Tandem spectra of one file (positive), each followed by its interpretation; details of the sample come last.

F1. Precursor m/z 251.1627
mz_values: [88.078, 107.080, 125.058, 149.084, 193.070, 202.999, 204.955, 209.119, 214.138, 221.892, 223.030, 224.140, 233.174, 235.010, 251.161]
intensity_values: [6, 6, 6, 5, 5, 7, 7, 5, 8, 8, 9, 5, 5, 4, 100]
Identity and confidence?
Ion formula probably C13H24NaO3+. A better scan would help confirm this. tR 222 s.

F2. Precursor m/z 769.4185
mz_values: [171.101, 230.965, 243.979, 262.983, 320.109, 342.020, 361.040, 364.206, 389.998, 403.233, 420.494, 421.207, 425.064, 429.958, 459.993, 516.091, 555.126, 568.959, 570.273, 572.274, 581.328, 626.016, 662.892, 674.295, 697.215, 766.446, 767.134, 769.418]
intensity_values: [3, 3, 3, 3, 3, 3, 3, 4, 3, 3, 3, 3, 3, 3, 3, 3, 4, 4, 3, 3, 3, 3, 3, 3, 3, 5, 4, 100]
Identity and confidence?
Ion formula probably C34H66NaO17+. This ion alone may not settle the call. tR 223 s.

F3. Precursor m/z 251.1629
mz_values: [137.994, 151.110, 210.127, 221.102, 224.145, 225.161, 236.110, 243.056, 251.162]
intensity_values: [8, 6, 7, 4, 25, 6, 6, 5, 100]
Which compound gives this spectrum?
Ion formula probably C13H24NaO3+. A better scan would help confirm this. tR 223 s.

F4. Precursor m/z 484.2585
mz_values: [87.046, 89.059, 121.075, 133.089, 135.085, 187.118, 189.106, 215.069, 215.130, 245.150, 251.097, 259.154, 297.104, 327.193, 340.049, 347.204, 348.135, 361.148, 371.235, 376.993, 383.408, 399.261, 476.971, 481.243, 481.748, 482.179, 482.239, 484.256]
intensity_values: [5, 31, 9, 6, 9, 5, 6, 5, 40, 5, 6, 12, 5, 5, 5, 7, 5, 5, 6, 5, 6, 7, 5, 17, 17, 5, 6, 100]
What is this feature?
Low-mass fragments fit 121.075 C7H9N2+, 89.059 C4H9O2+. Possible markers: 89.059 (polyethylene glycol unit). No formula scored well. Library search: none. tR 231 s.

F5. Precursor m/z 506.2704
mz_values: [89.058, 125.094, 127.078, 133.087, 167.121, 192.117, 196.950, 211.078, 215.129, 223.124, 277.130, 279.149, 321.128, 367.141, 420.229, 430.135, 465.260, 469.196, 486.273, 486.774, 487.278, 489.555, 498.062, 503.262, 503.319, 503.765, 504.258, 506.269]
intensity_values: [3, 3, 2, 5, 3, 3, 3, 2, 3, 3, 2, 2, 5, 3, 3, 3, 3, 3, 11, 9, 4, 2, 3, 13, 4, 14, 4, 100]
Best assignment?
Ion formula probably C25H41NNaO8+. This ion alone may not settle the call. tR 232 s.

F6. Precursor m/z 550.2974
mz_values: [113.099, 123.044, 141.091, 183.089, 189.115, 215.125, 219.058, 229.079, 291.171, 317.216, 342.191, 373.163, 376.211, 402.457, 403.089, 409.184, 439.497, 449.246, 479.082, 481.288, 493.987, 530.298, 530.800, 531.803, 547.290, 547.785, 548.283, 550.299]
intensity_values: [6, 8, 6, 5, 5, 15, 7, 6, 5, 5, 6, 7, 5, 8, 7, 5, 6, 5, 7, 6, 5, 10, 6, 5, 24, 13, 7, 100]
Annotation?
Low-mass fragments fit 141.091 C8H13O2+, 123.044 C7H7O2+. No formula scored well. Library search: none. tR 234 s.

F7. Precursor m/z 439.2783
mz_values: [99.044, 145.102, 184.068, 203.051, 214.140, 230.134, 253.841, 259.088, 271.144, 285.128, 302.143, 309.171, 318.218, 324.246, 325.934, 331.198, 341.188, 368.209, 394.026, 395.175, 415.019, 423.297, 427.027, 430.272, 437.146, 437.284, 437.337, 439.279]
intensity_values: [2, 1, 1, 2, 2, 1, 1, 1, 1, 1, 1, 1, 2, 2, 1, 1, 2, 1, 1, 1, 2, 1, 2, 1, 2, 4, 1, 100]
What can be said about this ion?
Low-mass fragments fit 145.102 C11H13+, 99.044 C5H7O2+. No formula scored well. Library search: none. tR 248 s.

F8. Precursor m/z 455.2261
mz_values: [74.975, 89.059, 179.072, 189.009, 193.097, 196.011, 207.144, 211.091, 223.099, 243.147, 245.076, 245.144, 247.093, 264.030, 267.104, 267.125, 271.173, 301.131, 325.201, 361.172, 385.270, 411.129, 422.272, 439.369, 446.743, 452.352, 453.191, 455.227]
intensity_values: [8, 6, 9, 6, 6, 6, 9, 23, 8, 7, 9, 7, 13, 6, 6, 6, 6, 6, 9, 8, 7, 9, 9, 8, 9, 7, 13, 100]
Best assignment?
Ion formula probably C21H36NaO9+. A better scan would help confirm this. tR 249 s.

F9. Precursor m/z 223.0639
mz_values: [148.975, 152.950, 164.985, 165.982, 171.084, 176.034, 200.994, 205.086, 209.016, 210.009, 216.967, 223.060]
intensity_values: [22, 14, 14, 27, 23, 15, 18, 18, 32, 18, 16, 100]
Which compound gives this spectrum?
Reads as siloxane background ion. A better scan would help confirm this. Confidence 0.93. tR 254 s.

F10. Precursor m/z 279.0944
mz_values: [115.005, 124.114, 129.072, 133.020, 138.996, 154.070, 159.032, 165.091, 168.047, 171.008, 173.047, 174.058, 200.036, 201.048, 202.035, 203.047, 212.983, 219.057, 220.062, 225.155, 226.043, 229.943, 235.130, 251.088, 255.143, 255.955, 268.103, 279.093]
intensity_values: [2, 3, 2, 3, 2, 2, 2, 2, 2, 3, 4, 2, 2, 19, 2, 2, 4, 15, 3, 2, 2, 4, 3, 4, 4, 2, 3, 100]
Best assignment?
Ion formula probably C18H16OP+. tR 260 s.

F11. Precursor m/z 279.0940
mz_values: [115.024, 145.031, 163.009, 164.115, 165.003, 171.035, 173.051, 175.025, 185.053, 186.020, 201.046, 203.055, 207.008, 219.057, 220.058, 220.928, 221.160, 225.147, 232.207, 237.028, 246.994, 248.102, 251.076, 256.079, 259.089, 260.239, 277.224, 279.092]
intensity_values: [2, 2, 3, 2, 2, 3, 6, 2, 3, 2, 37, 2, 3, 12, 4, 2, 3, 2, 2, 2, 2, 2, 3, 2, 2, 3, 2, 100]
assignment: [null, null, null, null, null, null, null, null, null, null, "C12H10OP+", null, null, null, null, null, null, null, null, null, null, null, null, null, null, null, null, "C18H16OP+ (precursor)"]
Identity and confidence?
Tentatively Triphenylphosphine oxide, O=P(c1ccccc1)(c1ccccc1)c1ccccc1 (C18H15OP, [M+H]+). Confidence 0.58. tR 260 s.
Possible structures for C18H15OP [M+H]+ (probability): Triphenylphosphine oxide, O=P(c1ccccc1)(c1ccccc1)c1ccccc1 58%; none of these 42%

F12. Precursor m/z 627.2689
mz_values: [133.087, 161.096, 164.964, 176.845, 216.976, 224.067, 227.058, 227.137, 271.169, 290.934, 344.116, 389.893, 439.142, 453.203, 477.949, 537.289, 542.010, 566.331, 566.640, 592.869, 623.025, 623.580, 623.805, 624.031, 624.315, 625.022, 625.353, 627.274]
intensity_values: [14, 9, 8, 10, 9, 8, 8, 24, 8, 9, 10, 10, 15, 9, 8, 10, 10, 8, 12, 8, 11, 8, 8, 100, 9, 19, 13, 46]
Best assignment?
Ion formula probably C36H39N2O8+. This ion alone may not settle the call. Much of the strong signal is not assigned to this ion. tR 293 s.

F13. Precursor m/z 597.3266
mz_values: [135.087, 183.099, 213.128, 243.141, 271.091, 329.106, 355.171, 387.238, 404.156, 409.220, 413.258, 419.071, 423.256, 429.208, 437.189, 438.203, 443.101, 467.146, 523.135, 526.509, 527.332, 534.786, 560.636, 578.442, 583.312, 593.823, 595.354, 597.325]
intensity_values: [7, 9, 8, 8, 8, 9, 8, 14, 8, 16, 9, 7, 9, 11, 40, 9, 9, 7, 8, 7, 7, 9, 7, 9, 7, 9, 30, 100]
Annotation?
Ion formula probably C29H50NaO11+. A better scan would help confirm this. tR 300 s.

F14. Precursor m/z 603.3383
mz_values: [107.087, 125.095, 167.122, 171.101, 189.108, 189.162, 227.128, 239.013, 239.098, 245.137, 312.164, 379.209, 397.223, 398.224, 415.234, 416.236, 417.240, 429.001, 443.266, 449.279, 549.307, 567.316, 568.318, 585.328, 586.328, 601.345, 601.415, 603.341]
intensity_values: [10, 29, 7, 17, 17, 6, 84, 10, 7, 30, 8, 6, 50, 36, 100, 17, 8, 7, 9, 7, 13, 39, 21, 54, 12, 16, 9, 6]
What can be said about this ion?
Ion formula C30H51O12+; adduct and structure open. tR 304 s.

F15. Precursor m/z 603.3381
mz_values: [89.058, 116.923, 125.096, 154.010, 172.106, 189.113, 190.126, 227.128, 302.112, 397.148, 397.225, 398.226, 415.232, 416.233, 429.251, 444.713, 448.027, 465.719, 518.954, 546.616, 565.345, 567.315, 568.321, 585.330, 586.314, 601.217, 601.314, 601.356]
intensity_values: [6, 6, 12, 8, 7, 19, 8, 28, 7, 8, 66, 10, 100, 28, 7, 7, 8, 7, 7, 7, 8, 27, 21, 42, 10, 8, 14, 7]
assignment: [null, null, "C8H13O+", null, null, null, null, "C12H19O4+", null, null, null, null, "C21H35O8+", null, null, null, null, null, null, null, null, "C30H47O10+", "C30H48O10+•", null, null, null, null, null]
Which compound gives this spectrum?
Ion formula probably C30H51O12+. This ion alone may not settle the call. Confidence 0.79. tR 305 s.

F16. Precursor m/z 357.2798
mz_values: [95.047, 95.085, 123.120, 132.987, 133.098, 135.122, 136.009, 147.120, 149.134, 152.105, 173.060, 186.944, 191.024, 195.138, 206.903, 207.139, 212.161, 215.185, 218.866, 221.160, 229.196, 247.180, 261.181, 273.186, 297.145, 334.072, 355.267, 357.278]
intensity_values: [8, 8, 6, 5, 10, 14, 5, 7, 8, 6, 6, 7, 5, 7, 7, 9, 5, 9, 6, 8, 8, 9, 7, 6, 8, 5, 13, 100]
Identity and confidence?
Ion formula probably C24H37O2+. A better scan would help confirm this. tR 313 s.

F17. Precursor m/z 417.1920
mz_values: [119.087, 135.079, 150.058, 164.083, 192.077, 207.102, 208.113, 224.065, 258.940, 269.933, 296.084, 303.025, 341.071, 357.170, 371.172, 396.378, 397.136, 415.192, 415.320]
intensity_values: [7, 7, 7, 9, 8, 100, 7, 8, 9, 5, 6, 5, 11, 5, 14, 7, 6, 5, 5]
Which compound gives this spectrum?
Ion formula probably C23H29O7+. A better scan would help confirm this. tR 328 s.

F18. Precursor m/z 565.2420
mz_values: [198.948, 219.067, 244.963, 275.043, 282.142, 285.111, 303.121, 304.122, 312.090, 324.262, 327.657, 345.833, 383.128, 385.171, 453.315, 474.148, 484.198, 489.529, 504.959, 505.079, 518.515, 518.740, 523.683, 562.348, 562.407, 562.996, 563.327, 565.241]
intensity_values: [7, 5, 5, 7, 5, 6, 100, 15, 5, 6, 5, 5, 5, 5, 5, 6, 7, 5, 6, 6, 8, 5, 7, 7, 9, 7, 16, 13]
assignment: ["C4NaO8+", null, null, null, null, "C17H17O4+", null, null, null, null, null, null, null, null, null, null, null, null, null, null, null, null, null, null, null, null, null, "C30H38NaO9+ (precursor)"]
Best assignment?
Ion formula probably C30H38NaO9+. Confidence 0.59. tR 361 s.

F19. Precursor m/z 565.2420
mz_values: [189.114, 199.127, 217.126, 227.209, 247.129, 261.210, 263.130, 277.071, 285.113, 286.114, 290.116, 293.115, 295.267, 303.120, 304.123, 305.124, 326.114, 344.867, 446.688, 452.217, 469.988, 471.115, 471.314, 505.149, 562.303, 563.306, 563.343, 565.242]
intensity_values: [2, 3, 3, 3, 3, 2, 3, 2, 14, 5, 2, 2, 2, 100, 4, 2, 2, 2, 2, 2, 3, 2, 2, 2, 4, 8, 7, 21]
assignment: [null, null, null, null, null, null, null, null, "C17H17O4+", null, null, null, null, "C15H20NaO5+", null, null, null, null, null, null, null, null, null, null, null, null, null, "C30H38NaO9+ (precursor)"]
What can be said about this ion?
[M+Na]+ of C30H38O9; probably CCCCCC(=O)Cc1cc(OC)cc(O)c1C(=O)Oc1cc(CC(=O)CCCCC)c(C(=O)O)c(OC)c1 or a near isomer. Confidence 0.75. tR 362 s.
Possible structures for C30H38O9 [M+Na]+ (probability): CCCCCC(=O)Cc1cc(OC)cc(O)c1C(=O)Oc1cc(CC(=O)CCCCC)c(C(=O)O)c(OC)c1 16%; none of these 84%
